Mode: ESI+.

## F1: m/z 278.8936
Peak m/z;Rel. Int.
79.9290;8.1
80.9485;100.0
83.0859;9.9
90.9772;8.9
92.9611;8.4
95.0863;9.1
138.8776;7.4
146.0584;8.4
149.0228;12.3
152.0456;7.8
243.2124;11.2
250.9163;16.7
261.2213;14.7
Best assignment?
Likely inorganic or metal-containing ion. This scan alone may not settle the call. The spectrum may be mixed. Retention time: 22.4 min. CE 25.

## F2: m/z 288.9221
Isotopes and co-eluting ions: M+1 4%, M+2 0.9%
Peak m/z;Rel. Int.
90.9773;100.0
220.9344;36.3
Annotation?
Likely inorganic or metal-containing ion. Retention time: 22.4 min. CE 25.

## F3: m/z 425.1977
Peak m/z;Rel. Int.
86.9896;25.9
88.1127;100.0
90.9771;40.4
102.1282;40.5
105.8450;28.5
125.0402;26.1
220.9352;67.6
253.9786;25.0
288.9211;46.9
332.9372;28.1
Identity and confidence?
By mass alone: 102.1282 C6H16N+, 88.1127 C5H14N+. No formula scored well. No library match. The spectrum may be mixed. Retention time: 22.4 min. CE 25.

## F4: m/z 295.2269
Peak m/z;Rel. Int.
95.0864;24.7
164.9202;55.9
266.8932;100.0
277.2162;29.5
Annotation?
Best ion formula, uncertain: C18H31O3+. Some main peaks are unassigned, so the spectrum may be mixed. The spectrum may be mixed. Retention time: 22.4 min. CE 25.

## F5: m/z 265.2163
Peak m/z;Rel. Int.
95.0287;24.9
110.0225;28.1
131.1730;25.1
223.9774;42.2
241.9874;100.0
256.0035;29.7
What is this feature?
Best ion formula, uncertain: C17H29O2+. Another ion of the same compound would help confirm this. Some main peaks are unassigned, so the spectrum may be mixed. The spectrum may be mixed. Retention time: 22.4 min. CE 25.

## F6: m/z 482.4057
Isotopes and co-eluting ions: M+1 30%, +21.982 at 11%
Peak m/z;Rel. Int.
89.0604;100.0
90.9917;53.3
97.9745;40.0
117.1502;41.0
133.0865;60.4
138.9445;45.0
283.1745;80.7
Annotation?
Ion formula C25H56NO7+; adduct and structure open. This scan alone may not settle the call. Retention time: 22.4 min. CE 25.

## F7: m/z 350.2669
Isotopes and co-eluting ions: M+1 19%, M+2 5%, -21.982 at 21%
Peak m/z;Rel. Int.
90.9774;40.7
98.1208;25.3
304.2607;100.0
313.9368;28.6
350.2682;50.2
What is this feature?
Ion formula C19H37NNaO3+; adduct and structure open. This scan alone may not settle the call. Retention time: 22.4 min. CE 25.

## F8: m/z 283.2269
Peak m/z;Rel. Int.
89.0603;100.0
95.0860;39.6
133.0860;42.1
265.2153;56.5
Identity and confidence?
C17H31O3+; most likely C17H30O3 as [M+H]+. No structure assigned. The spectrum may be mixed. Retention time: 22.4 min. CE 25.
Fragment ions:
95.0860 = C7H11+

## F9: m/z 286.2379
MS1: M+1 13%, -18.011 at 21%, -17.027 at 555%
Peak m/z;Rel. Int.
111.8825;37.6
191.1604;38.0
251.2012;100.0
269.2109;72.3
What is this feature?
Ion formula C16H32NO3+; adduct and structure open. This scan alone may not settle the call. Retention time: 22.4 min. CE 25.

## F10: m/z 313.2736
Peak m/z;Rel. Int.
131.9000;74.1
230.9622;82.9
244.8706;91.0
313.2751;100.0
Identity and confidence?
Ion formula C19H37O3+; adduct and structure open. This scan alone may not settle the call. Some main peaks are unassigned, so the spectrum may be mixed. The spectrum may be mixed. Retention time: 22.4 min. CE 25.

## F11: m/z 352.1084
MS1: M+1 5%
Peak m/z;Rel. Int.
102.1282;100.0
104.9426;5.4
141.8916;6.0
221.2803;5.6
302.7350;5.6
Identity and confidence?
By mass alone: 102.1282 C6H16N+. Candidate ion formulas, none certain: C9H22NO13+, score 0.30. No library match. Retention time: 22.4 min. CE 25.

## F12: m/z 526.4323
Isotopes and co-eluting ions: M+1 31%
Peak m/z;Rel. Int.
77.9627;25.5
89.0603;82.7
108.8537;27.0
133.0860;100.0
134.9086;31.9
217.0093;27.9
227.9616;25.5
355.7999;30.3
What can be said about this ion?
Best ion formula, uncertain: C27H60NO8+. This scan alone may not settle the call. Retention time: 22.4 min. CE 25.
Ranked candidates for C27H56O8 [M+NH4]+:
CCCCCCCCCCCCCOCCOCCOCCOCCOCCOCCOCCO, p=0.14
not listed, p=0.86

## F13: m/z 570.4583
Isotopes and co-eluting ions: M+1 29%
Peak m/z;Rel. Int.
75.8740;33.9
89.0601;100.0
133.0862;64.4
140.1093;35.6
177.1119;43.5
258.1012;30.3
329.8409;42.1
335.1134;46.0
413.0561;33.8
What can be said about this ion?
Best ion formula, uncertain: C29H64NO9+. Some main peaks are unassigned, so the spectrum may be mixed. Retention time: 22.4 min. CE 25.

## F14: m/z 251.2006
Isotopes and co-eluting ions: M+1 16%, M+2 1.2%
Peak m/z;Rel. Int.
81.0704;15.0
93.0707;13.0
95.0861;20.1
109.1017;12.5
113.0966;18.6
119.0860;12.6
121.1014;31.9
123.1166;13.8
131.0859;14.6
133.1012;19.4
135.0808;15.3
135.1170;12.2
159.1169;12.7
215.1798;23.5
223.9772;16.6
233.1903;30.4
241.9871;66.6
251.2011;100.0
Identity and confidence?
Ion formula C16H27O2+; adduct and structure open. Retention time: 22.4 min. CE 25.
Fragment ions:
251.2011 = C16H27O2+ (precursor)
233.1903 = C16H25O+ loss of H2O
215.1798 = C16H23+ loss of 2 H2O
135.1170 = C10H15+
135.0808 = C9H11O+
133.1012 = C10H13+
131.0859 = C10H11+
123.1166 = C9H15+
121.1014 = C9H13+
119.0860 = C9H11+
113.0966 = C7H13O+
109.1017 = C8H13+
95.0861 = C7H11+
93.0707 = C7H9+
81.0704 = C6H9+

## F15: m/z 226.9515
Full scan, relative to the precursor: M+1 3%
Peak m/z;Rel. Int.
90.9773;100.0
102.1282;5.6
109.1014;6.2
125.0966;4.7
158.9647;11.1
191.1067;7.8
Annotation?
Likely salt cluster ion: C3HO4F3Na3+. Retention time: 22.5 min. CE 25.

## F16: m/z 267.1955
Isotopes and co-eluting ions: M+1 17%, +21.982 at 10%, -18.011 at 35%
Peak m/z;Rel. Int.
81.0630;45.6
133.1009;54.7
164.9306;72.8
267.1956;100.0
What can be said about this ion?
Ion formula C16H27O3+; adduct and structure open. This scan alone may not settle the call. Retention time: 22.5 min. CE 25.

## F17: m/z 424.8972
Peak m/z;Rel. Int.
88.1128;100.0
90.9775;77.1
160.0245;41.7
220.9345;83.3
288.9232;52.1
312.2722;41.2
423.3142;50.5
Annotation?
Likely inorganic or metal-containing ion. The spectrum may be mixed. Retention time: 22.5 min. CE 25.

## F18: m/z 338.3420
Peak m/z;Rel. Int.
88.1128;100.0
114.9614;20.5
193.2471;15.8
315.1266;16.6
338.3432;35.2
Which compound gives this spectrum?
Best ion formula, uncertain: C22H44NO+. The spectrum may be mixed. Retention time: 22.5 min. CE 25.
Fragment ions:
338.3432 = C22H44NO+ (precursor)
88.1128 = C5H14N+
Ranked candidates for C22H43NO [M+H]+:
N-pentylheptadec-9-enamide, CCCCCCCC=CCCCCCCCC(=O)NCCCCC, p=0.30
not listed, p=0.70

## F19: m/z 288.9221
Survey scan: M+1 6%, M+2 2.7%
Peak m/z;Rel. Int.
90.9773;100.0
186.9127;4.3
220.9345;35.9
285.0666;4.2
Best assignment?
Likely inorganic or metal-containing ion. Retention time: 22.5 min. CE 25.

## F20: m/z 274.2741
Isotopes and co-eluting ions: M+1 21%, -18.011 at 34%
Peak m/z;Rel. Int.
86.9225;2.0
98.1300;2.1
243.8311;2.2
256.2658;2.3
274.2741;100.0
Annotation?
Best ion formula, uncertain: C16H36NO2+. Retention time: 22.5 min. CE 25.

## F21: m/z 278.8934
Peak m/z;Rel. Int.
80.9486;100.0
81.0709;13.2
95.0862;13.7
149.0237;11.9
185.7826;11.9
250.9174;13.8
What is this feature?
Likely inorganic or metal-containing ion. This scan alone may not settle the call. The spectrum may be mixed. Retention time: 22.5 min. CE 25.

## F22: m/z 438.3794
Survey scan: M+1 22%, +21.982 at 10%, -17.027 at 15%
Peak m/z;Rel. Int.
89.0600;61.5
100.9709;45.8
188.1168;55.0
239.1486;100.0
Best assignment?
Best ion formula, uncertain: C23H52NO6+. This scan alone may not settle the call. Retention time: 22.5 min. CE 25.

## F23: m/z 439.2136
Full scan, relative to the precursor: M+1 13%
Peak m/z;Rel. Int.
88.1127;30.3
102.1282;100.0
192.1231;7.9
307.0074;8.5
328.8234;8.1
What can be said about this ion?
By mass alone: 102.1282 C6H16N+, 88.1127 C5H14N+. No formula scored well. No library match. Retention time: 22.5 min. CE 25.

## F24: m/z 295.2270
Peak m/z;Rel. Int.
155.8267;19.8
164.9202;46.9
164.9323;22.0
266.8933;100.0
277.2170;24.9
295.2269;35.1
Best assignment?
Best ion formula, uncertain: C18H31O3+. Some main peaks are unassigned, so the spectrum may be mixed. The spectrum may be mixed. Retention time: 22.5 min. CE 25.

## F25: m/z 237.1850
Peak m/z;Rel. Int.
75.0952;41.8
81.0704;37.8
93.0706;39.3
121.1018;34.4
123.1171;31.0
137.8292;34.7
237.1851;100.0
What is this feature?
Ion formula C15H25O2+; adduct and structure open. The spectrum may be mixed. Retention time: 22.5 min. CE 25.
Fragment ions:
237.1851 = C15H25O2+ (precursor)
123.1171 = C9H15+
121.1018 = C9H13+
93.0706 = C7H9+
81.0704 = C6H9+
Ranked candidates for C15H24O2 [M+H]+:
4-[2-(4-oxocyclohexyl)propan-2-yl]cyclohexan-1-one, CC(C)(C1CCC(=O)CC1)C1CCC(=O)CC1, p=0.09
1-(3,3-dimethyl-2-bicyclo[2.2.1]heptanyl)hexane-2,5-dione, CC(=O)CCC(=O)CC1C2CCC(C2)C1(C)C, p=0.06
CCCC1CC(C)C2C3CC(C(=O)O)C(C3)C12, p=0.04
not listed, p=0.81

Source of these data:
Source: Homo sapiens
MS platform: Thermo Q Exactive Orbitrap
This injection: blank injection
Medium: DMEM with 10% fetal bovine serum
Method: positive ion mode
Material: renal cancer cells
Genotype: control shRNA (shNC)
Strain: RCC4
Extract: methanol-chloroform lipid extraction
Dataset: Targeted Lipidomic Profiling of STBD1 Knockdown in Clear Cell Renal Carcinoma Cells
